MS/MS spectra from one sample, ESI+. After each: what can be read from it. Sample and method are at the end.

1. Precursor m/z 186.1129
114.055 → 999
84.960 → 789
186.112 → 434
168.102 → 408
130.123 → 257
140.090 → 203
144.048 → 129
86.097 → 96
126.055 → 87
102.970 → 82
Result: Likely formula C9H15NO3 ([M+H]+, ion C9H16NO3+). Estimated probability 0.83. Retention time: 5.0 min.
Peaks: m/z 86.097 C5H12N+ (C4H4O3 lost); m/z 114.055 C5H8NO2+ (C4H8O lost); m/z 126.055 C6H8NO2+ (C3H8O lost); m/z 130.123 C7H16NO+ (C2O2 lost); m/z 168.102 C9H14NO2+ (H2O lost); m/z 186.112 C9H16NO3+ (precursor)

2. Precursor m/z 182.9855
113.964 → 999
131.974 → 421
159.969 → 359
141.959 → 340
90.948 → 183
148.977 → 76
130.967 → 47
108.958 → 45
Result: Likely inorganic or metal-containing ion. Estimated probability 0.80. Retention time: 5.1 min.

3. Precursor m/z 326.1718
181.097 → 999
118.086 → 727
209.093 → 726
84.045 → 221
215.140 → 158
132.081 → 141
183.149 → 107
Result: Likely formula C15H23N3O5 ([M+H]+, ion C15H24N3O5+). Estimated probability 0.89. Retention time: 5.1 min.
Peaks: m/z 84.045 C4H6NO+; m/z 118.086 C5H12NO2+; m/z 132.081 C9H10N+ (C6H14N2O5 lost); m/z 181.097 C9H13N2O2+ (C6H11NO3 lost); m/z 183.149 C10H19N2O+ (C5H5NO4 lost); m/z 209.093 C10H13N2O3+ (C5H11NO2 lost); m/z 215.140 C10H19N2O3+ (C5H5NO2 lost)
Ranked candidates: CC(C)C(NC(=O)C1CCCN1C(=O)C1CCC(=O)N1)C(=O)O as [M+H]+ (in silico) (0.16); Glu-Pro-Val, CC(C)C(NC(=O)C1CCCN1C(=O)C(N)CCC(=O)O)C(=O)O as [M+H-H2O]+ (0.08); other (0.76)

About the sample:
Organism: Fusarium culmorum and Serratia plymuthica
Acquired on: Q-Exactive
Preparation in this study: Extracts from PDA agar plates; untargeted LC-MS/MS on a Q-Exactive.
Run details: medium: PDA agar; treatment: co-culture interaction zone
Title: Fusarium - Serratia Interaction
